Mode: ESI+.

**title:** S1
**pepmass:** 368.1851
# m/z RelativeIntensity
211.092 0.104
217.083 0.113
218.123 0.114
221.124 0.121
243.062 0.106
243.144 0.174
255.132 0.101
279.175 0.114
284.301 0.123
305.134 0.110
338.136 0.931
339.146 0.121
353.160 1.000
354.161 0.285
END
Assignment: The ion is C22H26NO4+. Observed at 3.9 min.

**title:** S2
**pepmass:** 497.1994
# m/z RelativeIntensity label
197.093 0.083 C12H14NaO+
219.045 0.090
226.140 0.077
275.164 0.076 C17H23O3+
276.156 0.079
283.190 0.095 C16H27O4+
301.150 0.081 C11H25O9+
301.201 0.079 C16H29O5+
312.062 0.079
331.098 1.000 C12H20NaO9+
332.105 0.136
478.259 0.076
479.268 0.102
497.201 0.440 C22H34NaO11+ (precursor)
END
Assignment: Tentative composition C22H34NaO11+. Confidence 0.57. Observed at 3.8 min.

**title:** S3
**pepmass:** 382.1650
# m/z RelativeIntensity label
220.184 0.091
225.122 0.084
237.161 0.081
241.119 0.107
257.115 0.090
280.088 0.083
293.103 0.107
347.223 0.093
352.118 0.525 C20H18NO5+
353.120 0.082
363.157 0.086
367.142 1.000 C21H21NO5+•
368.146 0.254
382.170 0.095
END
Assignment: Tentative composition C22H24NO5+. Confidence 0.59. Observed at 3.9 min.

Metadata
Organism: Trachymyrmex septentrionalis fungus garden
Acquired on: maXis
Material: fungus garden
Extract: dichloromethane/methanol
Method: C18 reversed phase, ESI, maXis Q-TOF
Data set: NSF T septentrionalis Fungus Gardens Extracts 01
